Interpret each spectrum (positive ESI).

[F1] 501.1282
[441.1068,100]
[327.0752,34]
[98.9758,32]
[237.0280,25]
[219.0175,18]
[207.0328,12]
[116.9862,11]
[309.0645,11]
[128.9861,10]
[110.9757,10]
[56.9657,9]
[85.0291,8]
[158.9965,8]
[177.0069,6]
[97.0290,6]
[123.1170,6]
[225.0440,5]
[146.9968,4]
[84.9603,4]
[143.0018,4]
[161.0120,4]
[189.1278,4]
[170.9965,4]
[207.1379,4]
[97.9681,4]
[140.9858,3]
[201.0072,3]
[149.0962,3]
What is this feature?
Neutral losses: C2H4O2 to 441.1068. By mass alone: 123.1170 C9H15+, 97.0290 C5H5O2+. CE 27.5.

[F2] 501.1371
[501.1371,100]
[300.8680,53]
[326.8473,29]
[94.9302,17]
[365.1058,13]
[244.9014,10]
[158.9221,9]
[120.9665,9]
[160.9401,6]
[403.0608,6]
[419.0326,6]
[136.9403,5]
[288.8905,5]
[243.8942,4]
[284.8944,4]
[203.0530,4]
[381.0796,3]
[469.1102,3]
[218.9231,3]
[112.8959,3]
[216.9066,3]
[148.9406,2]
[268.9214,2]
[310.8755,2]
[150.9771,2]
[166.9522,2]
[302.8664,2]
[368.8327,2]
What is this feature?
Tentative composition C23H26NaO11+. CE 27.5.

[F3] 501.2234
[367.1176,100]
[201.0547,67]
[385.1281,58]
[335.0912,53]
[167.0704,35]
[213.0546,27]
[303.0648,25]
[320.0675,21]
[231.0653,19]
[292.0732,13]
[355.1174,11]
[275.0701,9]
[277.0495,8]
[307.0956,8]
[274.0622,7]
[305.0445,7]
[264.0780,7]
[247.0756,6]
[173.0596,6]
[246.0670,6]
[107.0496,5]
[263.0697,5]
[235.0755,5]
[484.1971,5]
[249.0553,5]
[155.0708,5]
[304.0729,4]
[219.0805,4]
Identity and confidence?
Tentative composition C26H33N2O8+. (p = 0.76). CE 27.5.
Annotated peaks: 484.1971 C26H30NO8+ (loss of NH3); 385.1281 C21H21O7+ (loss of C5H12N2O); 367.1176 C21H19O6+ (loss of C5H14N2O2); 355.1174 C20H19O6+ (loss of C6H14N2O2); 292.0732 C18H12O4+•; 275.0701 C18H11O3+; 263.0697 C17H11O3+; 249.0553 C16H9O3+; 247.0756 C17H11O2+; 235.0755 C16H11O2+; 231.0653 C13H11O4+; 219.0805 C16H11O+; 213.0546 C13H9O3+; 201.0547 C12H9O3+; 173.0596 C11H9O2+; 167.0704 C9H11O3+; 155.0708 C8H11O3+; 107.0496 C7H7O+
Ranked candidates: COc1cc(C2c3cc4c(cc3C(NC(=O)CCCCN)C3COC(O)C23)OCO4)cc(OC)c1O as [M+H]+: 7%; COc1cc(C2Oc3c(OC)cc(C=CC(=O)N4CCCCC4=O)cc3C2CO)cc(OC)c1O as [M+NH4]+ (in silico): 4%; other: 89%

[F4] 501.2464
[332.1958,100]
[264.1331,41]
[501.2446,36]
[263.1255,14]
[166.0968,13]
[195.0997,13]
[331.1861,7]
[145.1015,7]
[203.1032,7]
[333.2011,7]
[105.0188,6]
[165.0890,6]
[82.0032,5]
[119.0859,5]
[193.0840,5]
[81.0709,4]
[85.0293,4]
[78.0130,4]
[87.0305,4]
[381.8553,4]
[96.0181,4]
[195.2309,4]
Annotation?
Tentative composition C26H38NaO8+. (p = 0.51). CE 27.5.
Annotated peaks: 501.2446 precursor; 332.1958 C18H29NaO4+•; 263.1255 C13H20NaO4+; 195.0997 C9H16NaO3+; 193.0840 C9H14NaO3+; 165.0890 C8H14NaO2+; 145.1015 C11H13+; 119.0859 C9H11+; 105.0188 C3H5O4+; 85.0293 C4H5O2+; 81.0709 C6H9+

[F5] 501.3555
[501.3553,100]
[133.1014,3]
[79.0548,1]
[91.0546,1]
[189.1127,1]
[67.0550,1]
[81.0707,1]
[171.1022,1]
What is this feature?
Candidate ion formulas, none certain: C29H50NaO5+ (score 0.12, explains 77%). By mass alone: 171.1022 C9H15O3+, 133.1014 C10H13+, 91.0546 C7H7+, 79.0548 C6H7+. Possible markers: 91.0546 (benzyl or tropylium). CE 27.5.

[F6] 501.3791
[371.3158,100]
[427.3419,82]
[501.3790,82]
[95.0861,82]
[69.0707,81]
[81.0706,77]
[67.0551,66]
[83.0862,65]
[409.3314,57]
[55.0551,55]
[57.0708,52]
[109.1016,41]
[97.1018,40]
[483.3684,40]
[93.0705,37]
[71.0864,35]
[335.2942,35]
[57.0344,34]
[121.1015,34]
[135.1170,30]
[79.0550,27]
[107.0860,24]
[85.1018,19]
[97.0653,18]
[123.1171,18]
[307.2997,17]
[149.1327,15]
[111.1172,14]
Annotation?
Candidate ion formulas, none certain: C28H53O7+ (score 0.91, explains 54%). If right, neutral C28H52O7, [M+H]+. Under C28H53O7+: main product ions: 483.3684 C28H51O6+, 427.3419 C25H47O5+, 409.3314 C25H45O4+, 371.3158 C22H43O4+, 335.2942 C22H39O2+, 307.2997 C21H39O+, 149.1327 C11H17+, 135.1170 C10H15+, 123.1171 C9H15+, 121.1015 C9H13+, 111.1172 C8H15+, 109.1016 C8H13+, 107.0860 C8H11+, 97.1018 C7H13+, 97.0653 C6H9O+, 95.0861 C7H11+, 93.0705 C7H9+, 85.1018 C6H13+, 83.0862 C6H11+, 81.0706 C6H9+, 79.0550 C6H7+, 71.0864 C5H11+, 69.0707 C5H9+, 67.0551 C5H7+, 57.0708 C4H9+, 57.0344 C3H5O+, 55.0551 C4H7+. Neutral losses: H2O to 483.3684. CE 27.5.

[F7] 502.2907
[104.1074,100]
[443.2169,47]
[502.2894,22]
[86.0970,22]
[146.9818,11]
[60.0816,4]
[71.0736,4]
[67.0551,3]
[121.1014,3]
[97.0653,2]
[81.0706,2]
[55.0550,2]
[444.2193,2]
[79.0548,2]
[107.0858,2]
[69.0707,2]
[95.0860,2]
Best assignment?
Ion C23H46NNaO7P+, likely [M+Na]+ of C23H46NO7P; structure open. Likely class: Glycerophospholipids. (p = 0.97). CE 27.5.
Annotated peaks: 502.2894 precursor; 443.2169 C20H37NaO7P+ (loss of C3H9N); 146.9818 C2H5NaO4P+; 104.1074 C5H14NO+; 86.0970 C5H12N+; 60.0816 C3H10N+

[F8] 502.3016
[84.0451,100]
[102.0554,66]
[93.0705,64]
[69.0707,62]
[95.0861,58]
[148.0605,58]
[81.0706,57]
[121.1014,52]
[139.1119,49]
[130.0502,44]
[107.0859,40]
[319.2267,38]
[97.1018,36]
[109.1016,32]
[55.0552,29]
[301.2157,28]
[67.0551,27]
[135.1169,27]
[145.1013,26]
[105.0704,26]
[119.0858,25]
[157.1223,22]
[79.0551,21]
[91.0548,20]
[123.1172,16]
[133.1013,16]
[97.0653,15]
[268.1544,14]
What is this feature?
Tentative composition C25H44NO9+. (p = 0.63). CE 27.5.
Annotated peaks: 319.2267 C20H31O3+ (loss of C5H13NO6); 268.1544 C14H22NO4+; 157.1223 C9H17O2+; 148.0605 C5H10NO4+; 145.1013 C11H13+; 139.1119 C9H15O+; 135.1169 C10H15+; 133.1013 C10H13+; 130.0502 C5H8NO3+; 123.1172 C9H15+; 121.1014 C9H13+; 119.0858 C9H11+; 109.1016 C8H13+; 107.0859 C8H11+; 105.0704 C8H9+; 102.0554 C4H8NO2+; 97.1018 C7H13+; 97.0653 C6H9O+; 95.0861 C7H11+; 93.0705 C7H9+; 91.0548 C7H7+; 84.0451 C4H6NO+; 81.0706 C6H9+; 79.0551 C6H7+; 69.0707 C5H9+; 67.0551 C5H7+; 55.0552 C4H7+

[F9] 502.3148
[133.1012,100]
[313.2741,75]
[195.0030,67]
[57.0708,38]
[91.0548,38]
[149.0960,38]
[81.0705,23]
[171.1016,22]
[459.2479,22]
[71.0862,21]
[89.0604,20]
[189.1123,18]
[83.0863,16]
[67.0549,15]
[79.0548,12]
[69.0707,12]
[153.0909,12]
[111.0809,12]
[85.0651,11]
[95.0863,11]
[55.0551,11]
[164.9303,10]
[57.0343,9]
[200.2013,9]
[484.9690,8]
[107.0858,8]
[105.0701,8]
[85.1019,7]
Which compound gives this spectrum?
By mass alone: 171.1016 C9H15O3+, 149.0960 C10H13O+, 133.1012 C10H13+, 111.0809 C7H11O+, 107.0858 C8H11+, 105.0701 C8H9+, 91.0548 C7H7+, 89.0604 C4H9O2+, 85.0651 C5H9O+, 79.0548 C6H7+. Possible markers: 91.0548 (benzyl or tropylium), 89.0604 (polyethylene glycol unit). CE 27.5.

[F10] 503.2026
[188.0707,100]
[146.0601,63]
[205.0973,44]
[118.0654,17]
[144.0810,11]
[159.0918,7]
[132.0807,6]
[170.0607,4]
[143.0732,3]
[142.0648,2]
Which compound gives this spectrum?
Candidate ion formulas, none certain: C25H31N2O9+ (score 0.88, explains 95%). Under C25H31N2O9+: fragment formulas: 205.0973 C11H13N2O2+, 188.0707 C11H10NO2+, 159.0918 C10H11N2+, 146.0601 C9H8NO+, 144.0810 C10H10N+, 132.0807 C9H10N+, 118.0654 C8H8N+. CE 27.5.

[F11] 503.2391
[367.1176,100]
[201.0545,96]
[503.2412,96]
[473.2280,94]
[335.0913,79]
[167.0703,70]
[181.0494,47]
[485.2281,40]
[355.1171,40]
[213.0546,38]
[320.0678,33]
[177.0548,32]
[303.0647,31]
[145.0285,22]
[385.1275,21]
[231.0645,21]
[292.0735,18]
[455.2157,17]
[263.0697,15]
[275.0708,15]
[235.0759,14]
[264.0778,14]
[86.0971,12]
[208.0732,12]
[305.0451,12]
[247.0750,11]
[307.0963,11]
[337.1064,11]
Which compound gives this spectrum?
Neutral losses: H2O to 485.2281, CH2O to 473.2280. CE 27.5.

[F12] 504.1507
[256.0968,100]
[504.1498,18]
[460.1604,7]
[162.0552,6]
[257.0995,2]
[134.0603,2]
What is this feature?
Tentative composition C24H26NO11+. (p = 0.85). CE 27.5.
Annotated peaks: 504.1498 precursor; 460.1604 C23H26NO9+ (loss of CO2); 256.0968 C15H14NO3+; 162.0552 C9H8NO2+

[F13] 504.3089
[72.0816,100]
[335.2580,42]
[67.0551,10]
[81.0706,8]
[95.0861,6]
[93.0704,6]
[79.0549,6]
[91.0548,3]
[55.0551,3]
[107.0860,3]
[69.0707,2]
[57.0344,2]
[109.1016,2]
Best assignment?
Tentative composition C25H47NO7P+. (p = 0.51). CE 27.5.
Annotated peaks: 335.2580 C21H35O3+ (loss of C4H12NO4P); 95.0861 C7H11+; 93.0704 C7H9+; 81.0706 C6H9+; 79.0549 C6H7+; 72.0816 C4H10N+; 67.0551 C5H7+

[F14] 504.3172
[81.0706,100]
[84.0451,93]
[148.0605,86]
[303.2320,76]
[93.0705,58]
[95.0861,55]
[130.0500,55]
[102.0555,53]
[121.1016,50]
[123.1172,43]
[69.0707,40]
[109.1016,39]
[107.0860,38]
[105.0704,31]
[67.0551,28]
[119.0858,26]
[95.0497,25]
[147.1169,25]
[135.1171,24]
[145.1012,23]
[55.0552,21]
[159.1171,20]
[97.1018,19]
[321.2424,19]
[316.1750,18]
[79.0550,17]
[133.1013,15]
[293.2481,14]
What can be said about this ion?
Tentative composition C25H46NO9+. (p = 0.63). CE 27.5.
Annotated peaks: 321.2424 C20H33O3+ (loss of C5H13NO6); 316.1750 C15H26NO6+ (loss of C10H20O3); 293.2481 C19H33O2+; 159.1171 C12H15+; 148.0605 C5H10NO4+; 147.1169 C11H15+; 145.1012 C11H13+; 135.1171 C10H15+; 133.1013 C10H13+; 130.0500 C5H8NO3+; 123.1172 C9H15+; 121.1016 C9H13+; 119.0858 C9H11+; 109.1016 C8H13+; 107.0860 C8H11+; 105.0704 C8H9+; 102.0555 C4H8NO2+; 97.1018 C7H13+; 95.0861 C7H11+; 95.0497 C6H7O+; 93.0705 C7H9+; 84.0451 C4H6NO+; 81.0706 C6H9+; 79.0550 C6H7+; 69.0707 C5H9+; 67.0551 C5H7+; 55.0552 C4H7+

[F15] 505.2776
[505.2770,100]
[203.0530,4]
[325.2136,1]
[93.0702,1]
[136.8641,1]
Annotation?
Ion C26H42NaO8+, likely [M+Na]+ of C26H42O8; structure open. Likely class: Prenol lipids. (p = 0.70). CE 27.5.
Annotated peaks: 505.2770 precursor; 325.2136 C20H30NaO2+ (loss of C6H12O6); 203.0530 C6H12NaO6+; 93.0702 C7H9+
Ranked candidates for C26H42O8 [M+Na]+: C=C1C2CCC3CC2(CCC2(O)C1CC(O)C2(C)C)CC3(C)OC1OC(CO)C(O)C(O)C1O: 37%; other: 63%

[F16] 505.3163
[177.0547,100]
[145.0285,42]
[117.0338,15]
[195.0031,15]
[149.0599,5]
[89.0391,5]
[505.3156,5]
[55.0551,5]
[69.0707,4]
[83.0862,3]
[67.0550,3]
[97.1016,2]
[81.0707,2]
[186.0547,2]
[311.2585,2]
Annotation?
Tentative composition C29H45O7+. (p = 0.54). CE 27.5.
Annotated peaks: 505.3156 precursor; 177.0547 C10H9O3+; 149.0599 C9H9O2+; 145.0285 C9H5O2+; 117.0338 C8H5O+; 89.0391 C7H5+; 69.0707 C5H9+; 55.0551 C4H7+
Ranked candidates: COc1cc(C=CC(=O)OCCCCCCCCCCCCCCC2C(=O)OC(C)C2O)ccc1O as [M+H]+ (in silico): 6%; COc1cc(C=CC(=O)OCCCCCCCCCCCCCCCC(=O)OC(CO)CO)ccc1O as [M+H-H2O]+: 6%; other: 88%

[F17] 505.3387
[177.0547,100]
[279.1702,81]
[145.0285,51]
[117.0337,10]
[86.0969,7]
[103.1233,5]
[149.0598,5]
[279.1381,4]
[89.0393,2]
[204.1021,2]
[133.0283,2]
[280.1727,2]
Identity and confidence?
Candidate ion formulas, none certain: C27H45N4O5+ (score 0.37, explains 84%). By mass alone: 103.1233 C5H15N2+, 86.0969 C5H12N+. CE 27.5.

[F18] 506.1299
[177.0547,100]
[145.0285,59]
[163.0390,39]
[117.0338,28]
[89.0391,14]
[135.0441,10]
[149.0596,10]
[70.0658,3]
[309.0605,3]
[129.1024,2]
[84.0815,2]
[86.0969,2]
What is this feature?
Tentatively COc1cc(C=CC(=O)OC(C(=O)O)C(OC(=O)C=Cc2ccc(O)c(O)c2)C(=O)O)ccc1O (C23H20O12, [M+NH4]+). Likely class: Carboxylic acids and derivatives. (p = 0.57). CE 27.5.
Annotated peaks: 177.0547 C10H9O3+; 163.0390 C9H7O3+; 149.0596 C9H9O2+; 145.0285 C9H5O2+; 135.0441 C8H7O2+; 117.0338 C8H5O+; 89.0391 C7H5+
Ranked candidates for C23H20O12 [M+NH4]+: COc1cc(C=CC(=O)OC(C(=O)O)C(OC(=O)C=Cc2ccc(O)c(O)c2)C(=O)O)ccc1O: 57%; other: 43%

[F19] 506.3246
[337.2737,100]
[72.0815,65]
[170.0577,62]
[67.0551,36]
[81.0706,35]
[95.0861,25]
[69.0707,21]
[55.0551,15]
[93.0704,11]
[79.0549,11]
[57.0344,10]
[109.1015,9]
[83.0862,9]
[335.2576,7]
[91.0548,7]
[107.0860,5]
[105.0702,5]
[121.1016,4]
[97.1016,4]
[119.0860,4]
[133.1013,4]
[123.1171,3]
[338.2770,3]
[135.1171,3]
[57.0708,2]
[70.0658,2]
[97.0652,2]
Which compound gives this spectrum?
Tentatively CCCCCC=CCC=CCCCCCCCC(=O)OC(CO)COP(=O)(O)OCCN(C)C or a related isomer (C25H48NO7P, [M+H]+). Likely class: Glycerophospholipids. (p = 0.52). CE 27.5.
Annotated peaks: 337.2737 C21H37O3+ (loss of C4H12NO4P); 335.2576 C21H35O3+ (loss of C4H14NO4P); 170.0577 C4H13NO4P+; 121.1016 C9H13+; 109.1015 C8H13+; 107.0860 C8H11+; 105.0702 C8H9+; 97.1016 C7H13+; 95.0861 C7H11+; 93.0704 C7H9+; 91.0548 C7H7+; 83.0862 C6H11+; 81.0706 C6H9+; 79.0549 C6H7+; 72.0815 C4H10N+; 69.0707 C5H9+; 67.0551 C5H7+; 57.0344 C3H5O+; 55.0551 C4H7+
Ranked candidates for C25H48NO7P [M+H]+: CCCCCC=CCC=CCCCCCCCC(=O)OC(CO)COP(=O)(O)OCCN(C)C: 24%; CCCCCC=CCC=CCCCCCCCC(=O)OCC(O)COP(=O)(O)OCCN(C)C (in silico): 7%; other: 69%

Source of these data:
Species named by the depositors: Sagittaria trifolia
Instrument: Q Exactive
Data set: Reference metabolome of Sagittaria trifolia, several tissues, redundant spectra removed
